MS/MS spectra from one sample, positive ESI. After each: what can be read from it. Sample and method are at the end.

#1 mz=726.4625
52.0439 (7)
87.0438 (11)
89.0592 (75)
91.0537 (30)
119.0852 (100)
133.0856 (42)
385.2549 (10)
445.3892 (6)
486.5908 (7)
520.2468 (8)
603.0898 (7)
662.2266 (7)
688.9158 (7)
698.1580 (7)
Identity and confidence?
Fragments with one fitting formula: 133.0856 C6H13O3+, 119.0852 C9H11+, 91.0537 C7H7+, 89.0592 C4H9O2+, 87.0438 C4H7O2+. Often a marker: 133.0856 (polyethylene glycol unit), 91.0537 (benzyl or tropylium), 89.0592 (polyethylene glycol unit); isomers are possible. Retention time: 814 s.

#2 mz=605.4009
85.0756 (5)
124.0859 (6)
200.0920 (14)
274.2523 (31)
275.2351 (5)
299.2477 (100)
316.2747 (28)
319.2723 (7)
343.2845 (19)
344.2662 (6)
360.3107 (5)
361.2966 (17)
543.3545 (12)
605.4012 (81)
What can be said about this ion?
Unknown. Retention time: 827 s.

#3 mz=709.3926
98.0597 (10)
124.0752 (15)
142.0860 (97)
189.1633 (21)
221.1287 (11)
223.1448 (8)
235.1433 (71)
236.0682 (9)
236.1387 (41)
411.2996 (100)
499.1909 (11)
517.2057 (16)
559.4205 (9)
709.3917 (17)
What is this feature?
Fragments with one fitting formula: 142.0860 C7H12NO2+, 124.0752 C7H10NO+, 98.0597 C5H8NO+. Retention time: 834 s.

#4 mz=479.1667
63.0398 (4)
85.9788 (4)
131.9996 (5)
142.1631 (4)
149.1142 (5)
152.8452 (4)
157.0833 (100) (C6H14NaO3+)
225.0152 (7) (C11H6NaO4+)
278.2707 (5)
280.8053 (4)
301.0840 (19)
319.0929 (33) (C18H16NaO4+ loss of C7H12O4)
335.3930 (5)
479.1599 (17)
Which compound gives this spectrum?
Ion formula probably C25H28NaO8+. Estimated probability 0.60. Retention time: 844 s.

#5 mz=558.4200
57.0330 (5) (C3H5O+)
59.0488 (100) (C3H7O+)
99.0793 (5) (C6H11O+)
101.0945 (5)
115.0749 (14) (C6H11O2+)
117.0906 (57) (C6H13O2+)
133.0846 (4)
139.0169 (3)
175.1310 (9)
197.1515 (7)
410.3482 (3)
461.7789 (3)
What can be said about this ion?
Likely PPG (9), CC(O)COC(C)COC(C)COC(C)COC(C)COC(C)COC(C)COC(C)COC(C)CO (C27H56O10, [M+NH4]+). Likely class: Organooxygen compounds. This scan alone may not settle the call. Estimated probability 0.87. Retention time: 862 s.
Candidates for C27H56O10 [M+NH4]+, with the chance of each: PPG (9), CC(O)COC(C)COC(C)COC(C)COC(C)COC(C)COC(C)COC(C)COC(C)CO (0.87) | not listed (0.13)

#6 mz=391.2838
65.0809 (3)
87.1113 (3)
122.9675 (3)
126.9677 (3)
149.0231 (100) (C8H5O3+)
220.8421 (3)
225.7762 (3)
248.0524 (4)
262.9551 (3)
273.8538 (4)
284.0397 (4)
333.6808 (3)
342.0423 (3)
347.8947 (4)
What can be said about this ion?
[M+H]+ of C24H38O4; a weak lead is Diisooctyl phthalate, CC(C)CCCCCOC(=O)c1ccccc1C(=O)OCCCCCC(C)C or something close to it. Estimated probability 0.60. Retention time: 871 s.
Candidates for C24H38O4 [M+H]+, with the chance of each: Dioctyl Phthalate, CCCCCCCCOC(=O)c1ccccc1C(=O)OCCCCCCCC (0.08) | Diisooctyl phthalate, CC(C)CCCCCOC(=O)c1ccccc1C(=O)OCCCCCC(C)C (0.07) | not listed (0.85)

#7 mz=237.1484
135.0788 (7)
145.1000 (7) (C11H13+ loss of C3H8O3)
149.1312 (11) (C11H17+ loss of C3H4O3)
159.1155 (11) (C12H15+ loss of C2H6O3)
163.1102 (12)
177.1271 (50) (C12H17O+ loss of C2H4O2)
187.1101 (10)
205.1220 (100) (C13H17O2+ loss of CH4O)
209.0593 (34)
209.0949 (9)
213.9213 (8)
219.0791 (7)
219.1360 (7)
237.1470 (20) (precursor)
Identity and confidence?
C14H21O3+; most likely C14H20O3 as [M+H]+. No structure assigned. This scan alone may not settle the call. Estimated probability 0.85. Retention time: 881 s.

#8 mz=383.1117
79.8900 (3)
149.0231 (100) (C8H5O3+)
217.0855 (4) (C13H13O3+ loss of C8H6O4)
235.0959 (12) (C13H15O4+ loss of C8H4O3)
329.9903 (3)
Identity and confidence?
Ion formula probably C21H19O7+. Estimated probability 0.64. Retention time: 884 s.

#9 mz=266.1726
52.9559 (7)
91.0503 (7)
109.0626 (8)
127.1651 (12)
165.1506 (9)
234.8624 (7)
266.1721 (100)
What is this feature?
Composition C13H25NNaO3+; not identified further. This ion alone may not settle the call. Retention time: 893 s.

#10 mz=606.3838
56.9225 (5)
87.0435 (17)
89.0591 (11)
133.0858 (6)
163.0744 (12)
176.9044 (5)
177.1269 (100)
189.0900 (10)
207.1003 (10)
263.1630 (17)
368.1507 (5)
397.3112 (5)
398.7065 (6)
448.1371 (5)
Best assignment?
Ranked ion formulas (unconfirmed): C30H56NO11+ (score 0.46, explains 59%). Fragments with one fitting formula: 133.0858 C6H13O3+, 89.0591 C4H9O2+, 87.0435 C4H7O2+. Retention time: 905 s.

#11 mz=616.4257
65.9466 (4)
81.0694 (9) (C6H9+)
87.0433 (5) (C4H7O2+)
89.0594 (22) (C4H9O2+)
116.1268 (5)
123.1164 (52) (C9H15+)
133.0844 (10)
156.1413 (5)
185.1533 (100) (C11H21O2+)
264.9635 (5)
264.9914 (5)
426.8148 (5)
440.1547 (4)
451.4727 (5)
Best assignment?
Ion formula probably C29H62NO12+. Estimated probability 0.88. Retention time: 959 s.
Candidates for C29H58O12 [M+NH4]+, with the chance of each: CCCCCCCCC(=O)OCCOCCOCCOCCOCCOCCOCCOCCOCCOCCO (0.16) | not listed (0.84)

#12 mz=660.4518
71.8860 (6)
73.0278 (12) (C3H5O2+)
76.9523 (5)
81.0690 (15) (C6H9+)
87.0433 (17) (C4H7O2+)
89.0594 (23) (C4H9O2+)
123.1168 (40) (C9H15+)
133.0843 (14)
164.9868 (5)
185.1532 (100) (C11H21O2+)
312.7250 (6)
395.7951 (6)
552.3166 (6)
654.4874 (6)
Best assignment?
Ion formula probably C31H66NO13+. Estimated probability 0.80. Retention time: 961 s.
Candidates for C31H62O13 [M+NH4]+, with the chance of each: CCCCCCCCC(=O)OCCOCCOCCOCCOCCOCCOCCOCCOCCOCCOCCO (0.16) | CCCCCCCOCCOCCOCCOCCOCCOCCOCCOCCOCCOCCOCCOC(C)=O (0.05) | not listed (0.79)

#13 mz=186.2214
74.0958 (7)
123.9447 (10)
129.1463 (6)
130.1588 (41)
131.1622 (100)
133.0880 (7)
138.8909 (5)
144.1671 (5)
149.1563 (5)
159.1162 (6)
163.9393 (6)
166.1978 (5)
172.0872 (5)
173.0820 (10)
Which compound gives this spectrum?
Composition C12H28N+; not identified further. This scan alone may not settle the call. Much of the strong signal is not assigned to this ion. Retention time: 992 s.

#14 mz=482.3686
57.0332 (100) (C3H5O+)
59.0489 (40) (C3H7O+)
81.0696 (22) (C6H9+)
97.0646 (14) (C6H9O+)
99.0802 (47) (C6H11O+)
101.0954 (7) (C6H13O+)
115.0750 (76) (C6H11O2+)
117.0904 (20) (C6H13O2+)
157.1223 (100) (C9H17O2+)
280.9007 (7)
324.8735 (7)
337.8282 (7)
341.0484 (6)
383.4699 (6)
Which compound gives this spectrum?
C24H52NO8+; most likely C24H48O8 as [M+NH4]+. No structure assigned. Estimated probability 0.88. Retention time: 1006 s.
Candidates for C24H48O8 [M+NH4]+, with the chance of each: C=CCOCC(C)OCC(C)OCC(C)OCC(C)OCC(C)OCC(C)OCC(C)O (in silico) (0.22) | not listed (0.78)

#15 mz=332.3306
58.0648 (2) (C3H8N+)
68.0916 (1)
91.0538 (31) (C7H7+)
240.2678 (45) (C16H34N+ loss of C7H8)
332.3301 (100) (precursor)
Annotation?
Composition C23H42N+; not identified further. This scan alone may not settle the call. Estimated probability 0.98. Retention time: 1047 s.

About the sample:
Source given for the study: environmental samples
MS platform: Q Exactive
Preparation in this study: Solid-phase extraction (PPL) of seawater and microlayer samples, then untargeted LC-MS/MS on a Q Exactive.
Setting: seaspray mesocosm
Material: sea surface microlayer
Extract: solid-phase extraction (PPL)
Data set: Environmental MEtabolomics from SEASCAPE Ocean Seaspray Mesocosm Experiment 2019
